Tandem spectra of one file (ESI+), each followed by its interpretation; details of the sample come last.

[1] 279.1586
95.085|8 (C7H11+ (loss of C9H12O4))
109.101|4
123.117|5 (C9H15+ (loss of C7H8O4))
137.133|3
149.023|100 (C8H5O3+ (loss of C8H18O))
209.153|2
252.927|3
261.221|3
262.180|6
What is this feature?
[M+H]+ of C16H22O4; a weak lead is Dibutyl phthalate, CCCCOC(=O)c1ccccc1C(=O)OCCCC or something close to it. Class: Benzene and substituted derivatives. Retention 5.8 min.
Candidates for C16H22O4 [M+H]+, with the chance of each: Dibutyl phthalate, CCCCOC(=O)c1ccccc1C(=O)OCCCC 0.51; Diisobutyl phthalate, CC(C)COC(=O)c1ccccc1C(=O)OCC(C)C 0.07; MEHP, CCCCC(CC)COC(=O)c1ccccc1C(=O)O 0.05; something else 0.37

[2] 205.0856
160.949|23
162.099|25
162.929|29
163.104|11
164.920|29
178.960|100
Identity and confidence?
Reads as inorganic or metal-containing ion. Retention 5.2 min.

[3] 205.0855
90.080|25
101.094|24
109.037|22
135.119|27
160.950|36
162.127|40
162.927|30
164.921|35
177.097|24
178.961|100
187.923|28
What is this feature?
Reads as inorganic or metal-containing ion. Retention 6.3 min.

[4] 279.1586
95.085|8 (C7H11+ (loss of C9H12O4))
109.101|9 (C8H13+ (loss of C8H10O4))
121.101|2
123.116|6 (C9H15+ (loss of C7H8O4))
135.117|5 (C10H15+ (loss of C6H8O4))
137.132|4 (C10H17+ (loss of C6H6O4))
149.023|100 (C8H5O3+ (loss of C8H18O))
151.146|2
173.134|2
195.137|3
209.154|2
243.212|2
252.929|3
261.221|6
262.180|9
Which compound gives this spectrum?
Likely formula C16H22O4 ([M+H]+, ion C16H23O4+). Class: Benzene and substituted derivatives. Retention 5.9 min.
Candidates for C16H22O4 [M+H]+, with the chance of each: Dibutyl phthalate, CCCCOC(=O)c1ccccc1C(=O)OCCCC 0.30; Diisobutyl phthalate, CC(C)COC(=O)c1ccccc1C(=O)OCC(C)C 0.07; MEHP, CCCCC(CC)COC(=O)c1ccccc1C(=O)O 0.05; something else 0.58

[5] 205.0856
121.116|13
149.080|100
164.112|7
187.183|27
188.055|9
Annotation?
Tentative composition C12H13O3+. This scan alone may not settle the call. Some main peaks are unassigned, so the spectrum may be mixed. Retention 5.9 min.

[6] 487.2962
319.109|20 (C17H20O4P+ (loss of C12H24))
371.163|2
375.171|100 (C21H28O4P+ (loss of C8H16))
431.234|15 (C25H36O4P+ (loss of C4H8))
Which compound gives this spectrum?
[M+H]+ of C29H43O4P; best candidate, uncertain: CC(C)(C)c1cc2c(c(C(C)(C)C)c1)OP(=O)(O)Oc1c(cc(C(C)(C)C)cc1C(C)(C)C)C2. Class: Organic phosphoric acids and derivatives. Retention 5.6 min.
Candidates for C29H43O4P [M+H]+, with the chance of each: CC(C)(C)c1cc2c(c(C(C)(C)C)c1)OP(=O)(O)Oc1c(cc(C(C)(C)C)cc1C(C)(C)C)C2 0.52; something else 0.48

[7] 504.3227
319.109|7 (C17H20O4P+ (loss of C12H27N))
375.172|100 (C21H28O4P+ (loss of C8H19N))
431.235|67 (C25H36O4P+ (loss of C4H11N))
487.297|19 (C29H44O4P+ (loss of NH3))
Identity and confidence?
Tentative composition C29H47NO4P+. Retention 6.0 min.
Candidates for C29H43O4P [M+NH4]+, with the chance of each: CC(C)(C)c1cc2c(c(C(C)(C)C)c1)OP(=O)(O)Oc1c(cc(C(C)(C)C)cc1C(C)(C)C)C2 0.47; something else 0.53

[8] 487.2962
319.109|18 (C17H20O4P+ (loss of C12H24))
375.172|100 (C21H28O4P+ (loss of C8H16))
431.235|15 (C25H36O4P+ (loss of C4H8))
Annotation?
[M+H]+ of C29H43O4P; best candidate, uncertain: CC(C)(C)c1cc2c(c(C(C)(C)C)c1)OP(=O)(O)Oc1c(cc(C(C)(C)C)cc1C(C)(C)C)C2. Class: Organic phosphoric acids and derivatives. Retention 6.0 min.
Candidates for C29H43O4P [M+H]+, with the chance of each: CC(C)(C)c1cc2c(c(C(C)(C)C)c1)OP(=O)(O)Oc1c(cc(C(C)(C)C)cc1C(C)(C)C)C2 0.53; CC(C)(C)c1ccc2c(C(C)(C)C)c1Cc1c(C(C)(C)C)ccc(c1C(C)(C)C)OP(=O)(O)O2 0.04; COP1(=O)Oc2c(cc(C(C)(C)C)cc2C(C)(C)C)-c2cc(C(C)(C)C)cc(C(C)(C)C)c2O1 0.04; CC(C)(C)c1cc2c(c(C(C)(C)C)c1)Cc1c(cc(C(C)(C)C)cc1C(C)(C)C)OP(=O)(O)O2 0.04; something else 0.35

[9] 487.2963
319.109|19 (C17H20O4P+ (loss of C12H24))
371.162|4
375.171|100 (C21H28O4P+ (loss of C8H16))
431.234|13 (C25H36O4P+ (loss of C4H8))
Which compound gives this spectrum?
[M+H]+ of C29H43O4P; best candidate, uncertain: CC(C)(C)c1cc2c(c(C(C)(C)C)c1)OP(=O)(O)Oc1c(cc(C(C)(C)C)cc1C(C)(C)C)C2. Retention 5.4 min.
Candidates for C29H43O4P [M+H]+, with the chance of each: CC(C)(C)c1cc2c(c(C(C)(C)C)c1)OP(=O)(O)Oc1c(cc(C(C)(C)C)cc1C(C)(C)C)C2 0.52; something else 0.48

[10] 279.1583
95.085|5 (C7H11+ (loss of C9H12O4))
109.101|4
123.117|2
137.132|3
149.023|100 (C8H5O3+ (loss of C8H18O))
184.073|3
240.098|4
262.180|4
What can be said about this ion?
[M+H]+ of C16H22O4; a weak lead is Dibutyl phthalate, CCCCOC(=O)c1ccccc1C(=O)OCCCC or something close to it. Retention 6.6 min.
Candidates for C16H22O4 [M+H]+, with the chance of each: Dibutyl phthalate, CCCCOC(=O)c1ccccc1C(=O)OCCCC 0.51; Diisobutyl phthalate, CC(C)COC(=O)c1ccccc1C(=O)OCC(C)C 0.07; MEHP, CCCCC(CC)COC(=O)c1ccccc1C(=O)O 0.05; something else 0.37

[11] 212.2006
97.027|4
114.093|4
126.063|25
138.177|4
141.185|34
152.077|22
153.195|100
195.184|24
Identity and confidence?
Tentative composition C13H26NO+. Some main peaks are unassigned, so the spectrum may be mixed. Retention 5.5 min.

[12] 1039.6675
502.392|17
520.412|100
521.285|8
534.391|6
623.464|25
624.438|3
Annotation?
Tentative composition C52H101N2O14P2+. This scan alone may not settle the call. Some main peaks are unassigned, so the spectrum may be mixed. Retention 6.8 min.

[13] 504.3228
319.109|7 (C17H20O4P+ (loss of C12H27N))
375.171|100 (C21H28O4P+ (loss of C8H19N))
431.234|68 (C25H36O4P+ (loss of C4H11N))
487.297|20 (C29H44O4P+ (loss of NH3))
Which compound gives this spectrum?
Tentative composition C29H47NO4P+. Retention 5.8 min.
Candidates for C29H43O4P [M+NH4]+, with the chance of each: CC(C)(C)c1cc2c(c(C(C)(C)C)c1)OP(=O)(O)Oc1c(cc(C(C)(C)C)cc1C(C)(C)C)C2 0.47; something else 0.53

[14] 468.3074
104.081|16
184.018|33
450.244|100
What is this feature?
Tentative composition C22H47NO7P+. This scan alone may not settle the call. Some main peaks are unassigned, so the spectrum may be mixed. Retention 6.2 min.

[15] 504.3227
319.109|8 (C17H20O4P+ (loss of C12H27N))
375.171|100 (C21H28O4P+ (loss of C8H19N))
431.234|67 (C25H36O4P+ (loss of C4H11N))
487.297|19 (C29H44O4P+ (loss of NH3))
Best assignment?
Tentative composition C29H47NO4P+. Retention 5.6 min.
Candidates for C29H43O4P [M+NH4]+, with the chance of each: CC(C)(C)c1cc2c(c(C(C)(C)C)c1)OP(=O)(O)Oc1c(cc(C(C)(C)C)cc1C(C)(C)C)C2 0.47; something else 0.53

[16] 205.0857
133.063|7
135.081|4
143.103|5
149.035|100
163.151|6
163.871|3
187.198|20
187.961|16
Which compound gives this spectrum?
Tentative composition C12H13O3+. This scan alone may not settle the call. Some main peaks are unassigned, so the spectrum may be mixed. Retention 5.4 min.

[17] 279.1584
95.085|4 (C7H11+ (loss of C9H12O4))
109.101|4 (C8H13+ (loss of C8H10O4))
123.117|3
149.023|100 (C8H5O3+ (loss of C8H18O))
261.221|2
262.181|3
What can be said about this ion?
[M+H]+ of C16H22O4; a weak lead is Dibutyl phthalate, CCCCOC(=O)c1ccccc1C(=O)OCCCC or something close to it. Retention 6.4 min.
Candidates for C16H22O4 [M+H]+, with the chance of each: Dibutyl phthalate, CCCCOC(=O)c1ccccc1C(=O)OCCCC 0.52; Diisobutyl phthalate, CC(C)COC(=O)c1ccccc1C(=O)OCC(C)C 0.07; MEHP, CCCCC(CC)COC(=O)c1ccccc1C(=O)O 0.05; something else 0.36

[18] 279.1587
95.085|5 (C7H11+ (loss of C9H12O4))
109.101|5 (C8H13+ (loss of C8H10O4))
123.116|4
149.023|100 (C8H5O3+ (loss of C8H18O))
162.928|2
170.925|2
195.138|2
252.930|5
261.220|4
262.180|8
Best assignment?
[M+H]+ of C16H22O4; a weak lead is Dibutyl phthalate, CCCCOC(=O)c1ccccc1C(=O)OCCCC or something close to it. Class: Benzene and substituted derivatives. Retention 5.3 min.
Candidates for C16H22O4 [M+H]+, with the chance of each: Dibutyl phthalate, CCCCOC(=O)c1ccccc1C(=O)OCCCC 0.51; Diisobutyl phthalate, CC(C)COC(=O)c1ccccc1C(=O)OCC(C)C 0.07; MEHP, CCCCC(CC)COC(=O)c1ccccc1C(=O)O 0.05; something else 0.37

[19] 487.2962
319.109|18 (C17H20O4P+ (loss of C12H24))
375.172|100 (C21H28O4P+ (loss of C8H16))
431.234|14 (C25H36O4P+ (loss of C4H8))
Best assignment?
[M+H]+ of C29H43O4P; best candidate, uncertain: CC(C)(C)c1cc2c(c(C(C)(C)C)c1)OP(=O)(O)Oc1c(cc(C(C)(C)C)cc1C(C)(C)C)C2. Class: Organic phosphoric acids and derivatives. Retention 5.8 min.
Candidates for C29H43O4P [M+H]+, with the chance of each: CC(C)(C)c1cc2c(c(C(C)(C)C)c1)OP(=O)(O)Oc1c(cc(C(C)(C)C)cc1C(C)(C)C)C2 0.53; CC(C)(C)c1ccc2c(C(C)(C)C)c1Cc1c(C(C)(C)C)ccc(c1C(C)(C)C)OP(=O)(O)O2 0.04; COP1(=O)Oc2c(cc(C(C)(C)C)cc2C(C)(C)C)-c2cc(C(C)(C)C)cc(C(C)(C)C)c2O1 0.04; CC(C)(C)c1cc2c(c(C(C)(C)C)c1)Cc1c(cc(C(C)(C)C)cc1C(C)(C)C)OP(=O)(O)O2 0.04; something else 0.35

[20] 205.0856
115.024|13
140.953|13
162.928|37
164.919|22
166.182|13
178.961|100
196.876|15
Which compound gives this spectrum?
Reads as inorganic or metal-containing ion. This scan alone may not settle the call. Retention 5.7 min.

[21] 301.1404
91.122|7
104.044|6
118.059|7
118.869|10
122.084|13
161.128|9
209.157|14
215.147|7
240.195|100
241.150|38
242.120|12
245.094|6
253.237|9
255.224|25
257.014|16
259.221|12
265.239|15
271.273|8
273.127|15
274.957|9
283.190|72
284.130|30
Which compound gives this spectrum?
Ion formula C16H22NaO4+; adduct and structure open. Another ion of the same compound would help confirm this. Some main peaks are unassigned, so the spectrum may be mixed. Retention 5.4 min.

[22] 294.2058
140.144|6
154.159|4
161.096|17 (C11H13O+ (loss of C6H15NO2))
164.071|2
165.055|2
175.111|4
195.186|2
203.107|41
209.203|2
221.117|100 (C13H17O3+ (loss of C4H11N))
233.093|5
234.095|3
277.180|3
294.205|7 (C17H28NO3+ (precursor))
Which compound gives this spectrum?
Likely formula C17H24O3 ([M+NH4]+, ion C17H28NO3+). Class: Benzene and substituted derivatives. Retention 5.2 min.

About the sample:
Sample origin: Homo sapiens
Mass spectrometer: LTQ Velos ETD
Preparation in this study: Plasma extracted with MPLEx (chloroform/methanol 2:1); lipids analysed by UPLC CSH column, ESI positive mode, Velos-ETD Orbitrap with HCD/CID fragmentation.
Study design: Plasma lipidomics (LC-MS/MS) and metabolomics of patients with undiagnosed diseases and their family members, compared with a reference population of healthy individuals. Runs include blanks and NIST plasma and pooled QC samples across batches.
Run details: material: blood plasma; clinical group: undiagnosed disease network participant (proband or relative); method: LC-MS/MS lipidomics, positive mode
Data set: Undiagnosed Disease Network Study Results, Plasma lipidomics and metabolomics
